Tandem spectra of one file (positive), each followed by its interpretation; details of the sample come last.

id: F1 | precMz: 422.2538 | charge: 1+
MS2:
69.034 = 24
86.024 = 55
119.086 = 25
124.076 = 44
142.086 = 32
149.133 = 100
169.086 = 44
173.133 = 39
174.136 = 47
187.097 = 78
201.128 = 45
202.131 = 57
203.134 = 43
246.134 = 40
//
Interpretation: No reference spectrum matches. Formula: undetermined. Small ions: 149.133 C11H17+, 119.086 C9H11+, 86.024 C3H4NO2+, 69.034 C4H5O+. Elutes at 2297 s.

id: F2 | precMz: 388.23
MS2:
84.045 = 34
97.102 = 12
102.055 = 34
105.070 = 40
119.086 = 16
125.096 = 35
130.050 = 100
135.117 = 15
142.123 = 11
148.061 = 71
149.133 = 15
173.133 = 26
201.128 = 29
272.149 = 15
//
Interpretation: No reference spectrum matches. Formula: undetermined. Small ions: 149.133 C11H17+, 130.050 C5H8NO3+, 119.086 C9H11+, 105.070 C8H9+, 102.055 C4H8NO2+, 97.102 C7H13+, 84.045 C4H6NO+. Often a marker: 84.045 (glutamate or glutamine fragment); isomers are possible. Elutes at 2298 s.

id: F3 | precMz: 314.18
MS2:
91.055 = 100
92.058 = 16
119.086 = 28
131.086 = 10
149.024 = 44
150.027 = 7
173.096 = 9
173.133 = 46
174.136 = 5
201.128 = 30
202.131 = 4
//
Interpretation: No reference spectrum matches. Formula: undetermined. Small ions: 119.086 C9H11+, 91.055 C7H7+. Often a marker: 91.055 (benzyl or tropylium); isomers are possible. Elutes at 2298 s.

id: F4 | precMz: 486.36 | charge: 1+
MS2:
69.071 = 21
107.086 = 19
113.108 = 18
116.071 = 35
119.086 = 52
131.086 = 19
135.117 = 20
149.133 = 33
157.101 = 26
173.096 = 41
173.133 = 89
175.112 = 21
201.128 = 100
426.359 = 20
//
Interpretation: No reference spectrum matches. Formula: undetermined. Small ions: 157.101 C12H13+, 149.133 C11H17+, 131.086 C10H11+, 119.086 C9H11+, 116.071 C5H10NO2+, 113.108 C6H13N2+, 107.086 C8H11+, 69.071 C5H9+. Elutes at 2299 s.

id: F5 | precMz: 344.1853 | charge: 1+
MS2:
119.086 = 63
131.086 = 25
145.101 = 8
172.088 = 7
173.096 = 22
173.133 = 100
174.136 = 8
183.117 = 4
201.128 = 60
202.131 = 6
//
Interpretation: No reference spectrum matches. Formula: undetermined. Small ions: 145.101 C11H13+, 131.086 C10H11+, 119.086 C9H11+. Elutes at 2300 s.

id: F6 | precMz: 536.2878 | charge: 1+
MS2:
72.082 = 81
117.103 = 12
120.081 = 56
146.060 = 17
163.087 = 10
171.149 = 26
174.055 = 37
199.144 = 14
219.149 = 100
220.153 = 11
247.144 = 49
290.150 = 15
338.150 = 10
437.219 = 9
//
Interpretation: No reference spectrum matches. Formula: undetermined. Small ions: 120.081 C8H10N+, 117.103 C5H13N2O+, 72.082 C4H10N+. Often a marker: 120.081 (phenylalanine immonium); isomers are possible. Elutes at 2301 s.

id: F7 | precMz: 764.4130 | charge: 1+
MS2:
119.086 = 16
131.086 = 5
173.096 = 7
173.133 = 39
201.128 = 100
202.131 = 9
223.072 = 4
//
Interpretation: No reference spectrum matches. Formula: undetermined. Small ions: 119.086 C9H11+. Elutes at 2303 s.

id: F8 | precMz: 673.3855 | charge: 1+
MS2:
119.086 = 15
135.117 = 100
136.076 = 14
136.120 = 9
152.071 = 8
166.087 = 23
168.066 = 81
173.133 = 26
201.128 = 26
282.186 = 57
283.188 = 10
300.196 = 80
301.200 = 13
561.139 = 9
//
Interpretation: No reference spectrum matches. Formula: undetermined. Small ions: 119.086 C9H11+. Elutes at 2304 s.

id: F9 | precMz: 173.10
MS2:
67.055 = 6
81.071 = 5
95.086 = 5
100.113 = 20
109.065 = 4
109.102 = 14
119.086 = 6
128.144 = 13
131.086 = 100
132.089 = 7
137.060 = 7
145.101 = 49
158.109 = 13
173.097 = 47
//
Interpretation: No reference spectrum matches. Formula: undetermined. Small ions: 109.102 C8H13+, 100.113 C6H14N+, 67.055 C5H7+. Elutes at 2305 s.

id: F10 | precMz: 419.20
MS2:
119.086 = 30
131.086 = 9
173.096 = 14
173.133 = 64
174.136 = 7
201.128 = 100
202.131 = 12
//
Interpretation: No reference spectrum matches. Formula: undetermined. Small ions: 131.086 C10H11+, 119.086 C9H11+. Elutes at 2306 s.

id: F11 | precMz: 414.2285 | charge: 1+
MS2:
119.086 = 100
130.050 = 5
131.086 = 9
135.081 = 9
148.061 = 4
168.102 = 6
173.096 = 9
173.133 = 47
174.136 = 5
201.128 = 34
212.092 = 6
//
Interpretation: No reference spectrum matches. Formula: undetermined. Small ions: 131.086 C10H11+, 119.086 C9H11+. Elutes at 2311 s.

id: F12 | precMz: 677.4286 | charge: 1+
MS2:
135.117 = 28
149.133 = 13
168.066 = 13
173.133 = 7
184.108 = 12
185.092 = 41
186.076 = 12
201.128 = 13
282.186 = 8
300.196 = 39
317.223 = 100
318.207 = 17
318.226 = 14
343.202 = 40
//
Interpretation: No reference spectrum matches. Formula: undetermined. Small ions: 149.133 C11H17+. Elutes at 2312 s.

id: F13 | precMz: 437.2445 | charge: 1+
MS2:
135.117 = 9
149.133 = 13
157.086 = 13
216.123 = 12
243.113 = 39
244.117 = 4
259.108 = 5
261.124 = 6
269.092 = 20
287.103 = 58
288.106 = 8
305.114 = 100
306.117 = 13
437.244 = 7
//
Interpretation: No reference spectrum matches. Formula: undetermined. Small ions: 149.133 C11H17+. Elutes at 2313 s.

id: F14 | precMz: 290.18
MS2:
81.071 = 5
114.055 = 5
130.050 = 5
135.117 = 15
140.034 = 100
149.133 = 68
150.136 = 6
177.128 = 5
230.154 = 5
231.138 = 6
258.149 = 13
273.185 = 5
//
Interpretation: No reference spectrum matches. Formula: undetermined. Small ions: 114.055 C5H8NO2+. Elutes at 2314 s.

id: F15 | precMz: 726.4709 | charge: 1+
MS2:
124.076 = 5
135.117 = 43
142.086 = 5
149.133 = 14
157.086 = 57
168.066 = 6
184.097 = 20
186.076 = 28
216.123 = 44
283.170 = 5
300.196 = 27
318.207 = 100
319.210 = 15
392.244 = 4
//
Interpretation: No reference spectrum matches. Formula: undetermined. Small ions: 149.133 C11H17+. Elutes at 2314 s.

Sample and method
Organism or sample type: Aspergillus aculeatus
Acquired on: Q Exactive
Study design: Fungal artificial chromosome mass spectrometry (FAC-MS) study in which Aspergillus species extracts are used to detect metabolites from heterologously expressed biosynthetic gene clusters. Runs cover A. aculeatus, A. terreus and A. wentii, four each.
Project: FAC-MS A terreus
